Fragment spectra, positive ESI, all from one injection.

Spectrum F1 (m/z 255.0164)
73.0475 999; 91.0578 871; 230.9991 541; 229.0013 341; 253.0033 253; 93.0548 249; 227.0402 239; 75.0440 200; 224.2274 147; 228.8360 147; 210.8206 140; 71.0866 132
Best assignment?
Fragments with one fitting formula: 93.0548 C3H9O3+, 75.0440 C3H7O2+. No confident formula. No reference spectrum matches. Eluted at 0.3 min.

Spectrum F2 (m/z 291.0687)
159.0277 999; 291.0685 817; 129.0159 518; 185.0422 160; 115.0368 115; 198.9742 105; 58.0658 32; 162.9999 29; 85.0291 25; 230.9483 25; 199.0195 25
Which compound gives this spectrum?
C9H16NaO9+; most likely C9H16O9 as [M+Na]+. No structure assigned. A better scan would help confirm this. Estimated probability 0.92. Eluted at 1.0 min.
Peak assignments: 115.0368 C3H8NaO3+ | 129.0159 C3H6NaO4+ | 159.0277 C4H8NaO5+ | 185.0422 C6H10NaO5+ | 291.0685 precursor
Candidates for C9H16O9 [M+Na]+, with the chance of each: O=C(O)C1OC(OCC(O)CO)C(O)C(O)C1O (in silico) 8% | O=C(O)C1OC(OC(CO)CO)C(O)C(O)C1O (in silico) 8% | not listed 84%

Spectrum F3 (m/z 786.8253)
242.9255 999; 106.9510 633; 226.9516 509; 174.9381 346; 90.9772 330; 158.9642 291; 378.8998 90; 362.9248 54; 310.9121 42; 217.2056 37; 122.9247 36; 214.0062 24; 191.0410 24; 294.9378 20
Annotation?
Reads as salt cluster ion (C11H7O18F6Na9K+). Estimated probability 0.91. Eluted at 0.9 min.

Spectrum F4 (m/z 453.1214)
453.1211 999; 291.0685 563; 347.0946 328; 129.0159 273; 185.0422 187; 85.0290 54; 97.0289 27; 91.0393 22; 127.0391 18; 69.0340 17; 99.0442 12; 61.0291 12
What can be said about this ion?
C15H26NaO14+; most likely C15H26O14 as [M+Na]+. No structure assigned. Eluted at 1.0 min.

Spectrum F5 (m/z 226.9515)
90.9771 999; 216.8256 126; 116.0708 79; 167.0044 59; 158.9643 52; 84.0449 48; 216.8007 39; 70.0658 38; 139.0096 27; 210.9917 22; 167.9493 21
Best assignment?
Reads as salt cluster ion (C3H3O6Na4+). Estimated probability 0.97. Eluted at 0.9 min.

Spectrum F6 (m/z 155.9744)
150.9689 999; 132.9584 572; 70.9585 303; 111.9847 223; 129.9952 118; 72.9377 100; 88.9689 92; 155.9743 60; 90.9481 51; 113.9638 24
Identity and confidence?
Reads as inorganic or metal-containing ion. Estimated probability 0.80. Eluted at 0.3 min.

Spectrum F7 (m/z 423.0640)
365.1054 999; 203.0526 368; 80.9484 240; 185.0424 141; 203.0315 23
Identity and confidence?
Reads as metal adduct ion. Estimated probability 0.55. Eluted at 1.0 min.

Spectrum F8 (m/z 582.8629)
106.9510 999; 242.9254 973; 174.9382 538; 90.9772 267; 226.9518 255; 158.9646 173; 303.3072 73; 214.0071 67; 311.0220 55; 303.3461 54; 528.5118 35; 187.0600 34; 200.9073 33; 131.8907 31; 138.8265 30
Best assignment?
Reads as inorganic or metal-containing ion. Estimated probability 0.80. Eluted at 0.9 min.

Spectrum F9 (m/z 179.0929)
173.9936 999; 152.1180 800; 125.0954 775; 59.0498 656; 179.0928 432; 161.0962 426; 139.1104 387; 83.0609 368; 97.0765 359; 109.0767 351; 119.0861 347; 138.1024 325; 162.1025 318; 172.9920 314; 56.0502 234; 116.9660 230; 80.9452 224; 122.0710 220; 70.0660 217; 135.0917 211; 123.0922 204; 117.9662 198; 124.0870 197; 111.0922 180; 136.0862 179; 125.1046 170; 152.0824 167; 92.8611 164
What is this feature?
The ion is C8H11N4O+. A better scan would help confirm this. Eluted at 0.3 min.

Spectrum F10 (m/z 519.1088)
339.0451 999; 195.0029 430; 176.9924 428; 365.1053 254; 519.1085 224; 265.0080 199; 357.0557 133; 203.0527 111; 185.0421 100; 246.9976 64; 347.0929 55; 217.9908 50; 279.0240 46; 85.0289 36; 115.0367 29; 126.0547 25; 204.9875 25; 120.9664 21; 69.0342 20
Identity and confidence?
C15H29NaO16P+; most likely C15H29O16P as [M+Na]+. No structure assigned. Eluted at 1.0 min.

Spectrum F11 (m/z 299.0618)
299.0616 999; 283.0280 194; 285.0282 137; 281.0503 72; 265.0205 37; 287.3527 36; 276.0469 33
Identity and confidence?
Reads as metal adduct ion. Estimated probability 0.52. Eluted at 0.6 min.

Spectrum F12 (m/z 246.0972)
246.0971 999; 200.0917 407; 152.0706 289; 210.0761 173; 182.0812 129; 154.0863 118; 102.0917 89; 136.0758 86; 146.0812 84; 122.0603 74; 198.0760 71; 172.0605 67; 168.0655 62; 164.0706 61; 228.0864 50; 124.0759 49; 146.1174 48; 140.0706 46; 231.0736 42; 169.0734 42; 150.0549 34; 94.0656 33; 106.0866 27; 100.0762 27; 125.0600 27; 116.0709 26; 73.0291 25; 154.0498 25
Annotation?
[M+H]+ of C10H15NO6; best candidate, uncertain: Mycosporine glycine, COC1=C(NCC(=O)O)CC(O)(CO)CC1=O. Likely class: Carboxylic acids and derivatives. Estimated probability 0.53. Eluted at 1.0 min.
Peak assignments: 73.0291 C3H5O2+ | 94.0656 C6H8N+ | 100.0762 C5H10NO+ | 102.0917 C5H12NO+ | 106.0866 C4H12NO2+ | 116.0709 C5H10NO2+ | 122.0603 C7H8NO+ | 124.0759 C7H10NO+ | 125.0600 C7H9O2+ | 136.0758 C8H10NO+ | 140.0706 C7H10NO2+ | 146.0812 C6H12NO3+ | 146.1174 C7H16NO2+ | 150.0549 C8H8NO2+ | 152.0706 C8H10NO2+ | 154.0498 C7H8NO3+ | 154.0863 C8H12NO2+ | 164.0706 C9H10NO2+ | 168.0655 C8H10NO3+ | 169.0734 C8H11NO3+• | 172.0605 C7H10NO4+ | 182.0812 C9H12NO3+ | 198.0760 C9H12NO4+ | 200.0917 C9H14NO4+ | 210.0761 C10H12NO4+ | 231.0736 C9H13NO6+• | 246.0971 precursor
Candidates for C10H15NO6 [M+H]+, with the chance of each: Mycosporine glycine, COC1=C(NCC(=O)O)CC(O)(CO)CC1=O 53% | not listed 47%

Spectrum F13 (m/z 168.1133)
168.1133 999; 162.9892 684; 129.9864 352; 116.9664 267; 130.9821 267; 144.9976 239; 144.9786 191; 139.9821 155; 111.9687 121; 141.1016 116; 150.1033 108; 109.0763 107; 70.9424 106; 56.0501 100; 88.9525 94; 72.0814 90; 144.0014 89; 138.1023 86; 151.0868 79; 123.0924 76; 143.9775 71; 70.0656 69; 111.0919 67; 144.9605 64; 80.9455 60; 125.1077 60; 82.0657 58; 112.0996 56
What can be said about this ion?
Best ion formula, uncertain: C8H14N3O+. This spectrum alone may not be enough to confirm it. Some main peaks are unassigned, so the spectrum may be mixed. Eluted at 0.3 min.

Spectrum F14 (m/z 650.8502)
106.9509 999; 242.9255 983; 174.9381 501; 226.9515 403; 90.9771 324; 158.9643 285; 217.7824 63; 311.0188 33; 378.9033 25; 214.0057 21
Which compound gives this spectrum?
Reads as inorganic or metal-containing ion. Estimated probability 0.80. Eluted at 0.9 min.

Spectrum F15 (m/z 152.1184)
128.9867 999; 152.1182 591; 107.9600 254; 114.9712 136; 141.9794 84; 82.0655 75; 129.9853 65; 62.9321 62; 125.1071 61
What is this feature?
The ion is C8H14N3+. A better scan would help confirm this. Some main peaks are unassigned, so the spectrum may be mixed. Eluted at 0.3 min.

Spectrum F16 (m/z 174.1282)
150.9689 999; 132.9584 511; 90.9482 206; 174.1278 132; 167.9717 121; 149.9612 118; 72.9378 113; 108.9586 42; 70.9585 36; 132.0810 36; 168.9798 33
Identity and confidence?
The ion is C12H16N+. Some main peaks are unassigned, so the spectrum may be mixed. Eluted at 0.3 min.

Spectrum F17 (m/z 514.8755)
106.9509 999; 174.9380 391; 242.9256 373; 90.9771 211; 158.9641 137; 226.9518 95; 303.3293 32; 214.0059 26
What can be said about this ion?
Reads as inorganic or metal-containing ion. Estimated probability 0.80. Eluted at 0.9 min.

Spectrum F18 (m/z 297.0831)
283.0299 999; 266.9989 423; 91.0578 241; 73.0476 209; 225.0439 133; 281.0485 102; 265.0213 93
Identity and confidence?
Reads as iron adduct ion (FeC10H25O4S+). Estimated probability 0.68. Eluted at 0.3 min.

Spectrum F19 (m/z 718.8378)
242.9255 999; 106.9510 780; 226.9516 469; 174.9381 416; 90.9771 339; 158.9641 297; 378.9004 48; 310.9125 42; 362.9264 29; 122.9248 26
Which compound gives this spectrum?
Reads as salt cluster ion (C10H10O20Na10K+). Estimated probability 0.83. Eluted at 0.9 min.

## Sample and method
Sample origin: Pleurocapsa sp. PCC 7327
Instrument: Q Exactive HF
Sample metadata: extract: methanol-water (4:1); method: C18 reverse phase, positive ESI, Q Exactive HF; material: cell pellet
Dataset: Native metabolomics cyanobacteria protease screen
